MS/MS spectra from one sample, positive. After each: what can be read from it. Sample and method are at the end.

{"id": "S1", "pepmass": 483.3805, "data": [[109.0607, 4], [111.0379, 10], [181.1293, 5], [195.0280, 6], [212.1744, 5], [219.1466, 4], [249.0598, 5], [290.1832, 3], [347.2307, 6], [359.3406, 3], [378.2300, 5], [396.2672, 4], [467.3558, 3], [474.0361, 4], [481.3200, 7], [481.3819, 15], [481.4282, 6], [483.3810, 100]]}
Ion formula probably C30H52NaO3+. Another ion of the same compound would help confirm this. RT = 512 s

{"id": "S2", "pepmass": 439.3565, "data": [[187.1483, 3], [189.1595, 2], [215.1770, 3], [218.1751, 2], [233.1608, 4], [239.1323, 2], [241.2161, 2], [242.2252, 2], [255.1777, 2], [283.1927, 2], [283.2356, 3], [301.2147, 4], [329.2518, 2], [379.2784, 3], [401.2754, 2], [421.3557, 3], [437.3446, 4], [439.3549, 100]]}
Ion formula probably C30H47O2+. RT = 496 s

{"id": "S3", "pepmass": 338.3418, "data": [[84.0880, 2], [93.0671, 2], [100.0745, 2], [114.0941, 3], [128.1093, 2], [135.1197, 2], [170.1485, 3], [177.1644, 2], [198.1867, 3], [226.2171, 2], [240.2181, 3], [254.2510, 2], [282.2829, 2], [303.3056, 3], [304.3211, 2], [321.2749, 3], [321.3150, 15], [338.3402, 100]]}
Tentatively the lipid FA 22:1 amide (C22H43NO, [M+H]+). (p = 0.52). RT = 512 s.
Annotated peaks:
  100.0745: C5H10NO+
  177.1644: C13H21+
  198.1867: C12H24NO+
  226.2171: C14H28NO+
  303.3056: C22H39+ loss of H2O + NH3
  321.3150: C22H41O+ loss of NH3
  338.3402: precursor

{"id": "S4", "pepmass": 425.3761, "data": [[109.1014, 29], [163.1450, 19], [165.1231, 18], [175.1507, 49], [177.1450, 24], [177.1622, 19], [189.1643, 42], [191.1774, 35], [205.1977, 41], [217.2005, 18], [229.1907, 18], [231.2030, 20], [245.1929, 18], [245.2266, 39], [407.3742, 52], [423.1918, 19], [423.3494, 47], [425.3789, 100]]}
The ion is C30H49O+. This scan alone may not settle the call. Much of the strong signal is not assigned to this ion. RT = 492 s

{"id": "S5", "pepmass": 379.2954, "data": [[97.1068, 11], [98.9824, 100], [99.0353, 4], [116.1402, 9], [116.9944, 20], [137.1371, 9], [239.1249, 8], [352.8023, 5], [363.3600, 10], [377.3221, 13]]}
Ion formula probably C25H40NaO+. Another ion of the same compound would help confirm this. (p = 0.81). RT = 501 s

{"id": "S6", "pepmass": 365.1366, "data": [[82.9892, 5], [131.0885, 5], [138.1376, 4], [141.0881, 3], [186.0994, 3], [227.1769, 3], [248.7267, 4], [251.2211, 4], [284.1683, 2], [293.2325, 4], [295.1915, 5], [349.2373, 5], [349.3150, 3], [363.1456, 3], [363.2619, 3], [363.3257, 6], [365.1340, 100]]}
Ion formula probably C20H22NaO5+. Another ion of the same compound would help confirm this. RT = 493 s

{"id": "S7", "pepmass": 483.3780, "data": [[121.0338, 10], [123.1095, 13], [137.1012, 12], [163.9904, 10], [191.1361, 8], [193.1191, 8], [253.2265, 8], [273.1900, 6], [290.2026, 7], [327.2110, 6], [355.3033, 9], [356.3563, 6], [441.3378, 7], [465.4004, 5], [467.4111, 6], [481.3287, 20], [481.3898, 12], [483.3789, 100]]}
Ion formula probably C30H52NaO3+. Another ion of the same compound would help confirm this. RT = 505 s

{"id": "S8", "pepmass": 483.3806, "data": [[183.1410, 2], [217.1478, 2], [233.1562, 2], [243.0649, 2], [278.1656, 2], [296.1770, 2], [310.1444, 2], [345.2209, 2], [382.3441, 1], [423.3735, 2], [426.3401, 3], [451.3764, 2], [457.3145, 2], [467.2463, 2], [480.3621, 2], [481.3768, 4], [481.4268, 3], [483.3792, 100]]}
Ion formula probably C30H52NaO3+. Another ion of the same compound would help confirm this. RT = 510 s

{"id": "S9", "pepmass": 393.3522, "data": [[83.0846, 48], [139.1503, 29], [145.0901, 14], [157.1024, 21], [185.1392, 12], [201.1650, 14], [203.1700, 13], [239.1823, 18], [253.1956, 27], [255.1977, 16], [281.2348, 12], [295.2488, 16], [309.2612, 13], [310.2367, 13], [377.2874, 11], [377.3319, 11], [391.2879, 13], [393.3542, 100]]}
Fragments with one fitting formula: 83.0846 C6H11+. RT = 499 s

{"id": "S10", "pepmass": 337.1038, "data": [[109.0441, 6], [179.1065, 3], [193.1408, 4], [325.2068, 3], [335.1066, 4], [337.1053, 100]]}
Ion formula probably C18H18NaO5+. Another ion of the same compound would help confirm this. RT = 491 s

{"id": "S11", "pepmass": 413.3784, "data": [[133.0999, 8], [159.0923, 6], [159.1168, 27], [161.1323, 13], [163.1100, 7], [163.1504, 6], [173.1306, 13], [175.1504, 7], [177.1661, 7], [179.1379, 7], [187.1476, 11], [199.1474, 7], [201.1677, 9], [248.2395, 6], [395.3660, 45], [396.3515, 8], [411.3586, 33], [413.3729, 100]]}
Neutral losses: H2O to 395.3660. Candidate ion formulas, none certain: C29H49O+, score 0.87. If C29H49O+: main product ions: 395.3660 C29H47+, 199.1474 C15H19+, 187.1476 C14H19+, 161.1323 C12H17+, 159.1168 C12H15+, 133.0999 C10H13+. RT = 505 s

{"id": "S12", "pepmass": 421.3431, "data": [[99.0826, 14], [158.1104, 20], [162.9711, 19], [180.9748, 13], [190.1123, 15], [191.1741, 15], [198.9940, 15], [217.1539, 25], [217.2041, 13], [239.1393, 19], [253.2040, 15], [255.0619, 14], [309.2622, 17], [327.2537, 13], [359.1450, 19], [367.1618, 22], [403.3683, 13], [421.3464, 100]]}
Ion formula probably C30H45O+. This scan alone may not settle the call. Much of the strong signal is not assigned to this ion. RT = 516 s

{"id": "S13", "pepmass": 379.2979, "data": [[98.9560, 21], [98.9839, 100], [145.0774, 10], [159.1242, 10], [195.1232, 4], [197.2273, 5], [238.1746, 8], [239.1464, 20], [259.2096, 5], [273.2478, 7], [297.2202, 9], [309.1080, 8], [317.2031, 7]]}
Ion formula probably C25H40NaO+. Another ion of the same compound would help confirm this. (p = 0.81). RT = 499 s.
Annotated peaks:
  197.2273: C14H29+

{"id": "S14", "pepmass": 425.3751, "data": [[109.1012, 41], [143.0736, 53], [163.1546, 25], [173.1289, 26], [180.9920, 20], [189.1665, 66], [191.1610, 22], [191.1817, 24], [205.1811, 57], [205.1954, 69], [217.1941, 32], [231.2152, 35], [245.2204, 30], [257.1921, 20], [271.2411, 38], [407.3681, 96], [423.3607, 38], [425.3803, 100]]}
Ion formula probably C30H49O+. Much of the strong signal is not assigned to this ion. RT = 493 s

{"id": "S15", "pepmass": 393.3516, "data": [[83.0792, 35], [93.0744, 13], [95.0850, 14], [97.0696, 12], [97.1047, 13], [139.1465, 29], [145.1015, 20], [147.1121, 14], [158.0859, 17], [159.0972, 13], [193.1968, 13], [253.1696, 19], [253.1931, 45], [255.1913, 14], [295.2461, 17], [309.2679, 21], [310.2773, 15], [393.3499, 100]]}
Ion formula probably C29H45+. This scan alone may not settle the call. Much of the strong signal is not assigned to this ion. RT = 497 s

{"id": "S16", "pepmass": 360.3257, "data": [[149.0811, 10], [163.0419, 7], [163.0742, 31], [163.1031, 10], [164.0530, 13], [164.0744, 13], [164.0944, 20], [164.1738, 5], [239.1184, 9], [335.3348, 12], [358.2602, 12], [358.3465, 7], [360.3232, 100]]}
Ion formula probably C22H43NNaO+. Another ion of the same compound would help confirm this. Much of the strong signal is not assigned to this ion. RT = 507 s

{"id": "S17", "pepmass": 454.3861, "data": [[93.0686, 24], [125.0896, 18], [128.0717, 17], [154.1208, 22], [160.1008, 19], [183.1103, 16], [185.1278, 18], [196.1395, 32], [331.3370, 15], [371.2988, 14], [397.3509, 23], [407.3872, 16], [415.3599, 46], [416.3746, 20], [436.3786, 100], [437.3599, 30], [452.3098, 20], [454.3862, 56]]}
The ion is C27H52NO4+. This scan alone may not settle the call. RT = 516 s

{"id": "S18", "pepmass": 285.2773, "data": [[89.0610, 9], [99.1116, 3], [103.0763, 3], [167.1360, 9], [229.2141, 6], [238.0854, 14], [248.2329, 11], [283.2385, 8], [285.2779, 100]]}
Ion formula probably C18H37O2+. RT = 490 s

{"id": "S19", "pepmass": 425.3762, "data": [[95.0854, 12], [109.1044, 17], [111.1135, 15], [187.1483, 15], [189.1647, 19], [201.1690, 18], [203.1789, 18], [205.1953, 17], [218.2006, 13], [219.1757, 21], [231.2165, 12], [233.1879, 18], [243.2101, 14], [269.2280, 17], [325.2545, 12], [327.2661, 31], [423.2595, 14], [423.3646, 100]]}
Ion formula probably C30H49O+. RT = 502 s

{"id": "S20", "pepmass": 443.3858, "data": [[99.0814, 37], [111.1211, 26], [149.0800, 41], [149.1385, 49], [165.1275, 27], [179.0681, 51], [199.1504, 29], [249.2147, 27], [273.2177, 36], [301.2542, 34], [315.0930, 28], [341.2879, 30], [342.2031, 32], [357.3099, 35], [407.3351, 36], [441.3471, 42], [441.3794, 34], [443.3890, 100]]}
Ion formula probably C30H51O2+. This scan alone may not settle the call. Much of the strong signal is not assigned to this ion. RT = 512 s

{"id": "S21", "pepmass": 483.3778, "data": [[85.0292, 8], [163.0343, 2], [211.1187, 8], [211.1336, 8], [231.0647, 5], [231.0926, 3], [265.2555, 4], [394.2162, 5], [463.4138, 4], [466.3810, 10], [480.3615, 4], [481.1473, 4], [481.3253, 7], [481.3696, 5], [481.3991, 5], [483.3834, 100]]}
Ion formula probably C30H52NaO3+. Another ion of the same compound would help confirm this. RT = 504 s

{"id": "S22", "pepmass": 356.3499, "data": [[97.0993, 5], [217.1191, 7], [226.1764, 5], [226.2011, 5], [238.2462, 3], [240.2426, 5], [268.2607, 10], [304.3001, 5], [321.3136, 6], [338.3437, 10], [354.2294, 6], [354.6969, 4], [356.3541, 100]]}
Ion formula probably C22H46NO2+. (p = 0.84). RT = 507 s.
Annotated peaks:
  268.2607: C17H34NO+ loss of C5H12O
  304.3001: C21H38N+ loss of CH8O2
  321.3136: C22H41O+ loss of H2O + NH3
  338.3437: C22H44NO+ loss of H2O
  356.3541: precursor

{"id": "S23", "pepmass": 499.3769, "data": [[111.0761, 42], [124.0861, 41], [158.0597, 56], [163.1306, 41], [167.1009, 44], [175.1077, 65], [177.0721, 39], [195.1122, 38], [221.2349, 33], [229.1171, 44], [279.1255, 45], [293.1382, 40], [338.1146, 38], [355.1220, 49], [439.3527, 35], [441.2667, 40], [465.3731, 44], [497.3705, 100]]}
Ion formula probably C30H52NaO4+. Another ion of the same compound would help confirm this. Much of the strong signal is not assigned to this ion. RT = 492 s

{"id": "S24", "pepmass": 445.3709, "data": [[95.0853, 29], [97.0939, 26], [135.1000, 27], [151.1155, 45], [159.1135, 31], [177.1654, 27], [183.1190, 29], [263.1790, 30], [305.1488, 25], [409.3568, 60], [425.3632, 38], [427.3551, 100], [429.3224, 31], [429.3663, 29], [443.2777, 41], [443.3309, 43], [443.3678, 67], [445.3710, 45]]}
Ion formula probably C29H49O3+. This scan alone may not settle the call. Much of the strong signal is not assigned to this ion. RT = 499 s

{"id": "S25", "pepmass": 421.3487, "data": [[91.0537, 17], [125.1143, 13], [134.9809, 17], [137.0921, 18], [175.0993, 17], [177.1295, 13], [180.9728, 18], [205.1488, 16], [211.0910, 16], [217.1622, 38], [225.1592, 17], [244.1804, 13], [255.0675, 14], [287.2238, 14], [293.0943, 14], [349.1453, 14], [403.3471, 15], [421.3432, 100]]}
Ion formula probably C30H45O+. This scan alone may not settle the call. Much of the strong signal is not assigned to this ion. RT = 515 s

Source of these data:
Organism: Homo sapiens
MS platform: maXis
Preparation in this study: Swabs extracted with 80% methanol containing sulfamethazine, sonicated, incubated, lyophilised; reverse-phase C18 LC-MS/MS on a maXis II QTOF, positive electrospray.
Sample: treatment: decomposition of donor body outdoors; material: skin swab; extract: 80% methanol; clinical group: deceased; method: reverse phase C18, positive ESI, maXis II
Study: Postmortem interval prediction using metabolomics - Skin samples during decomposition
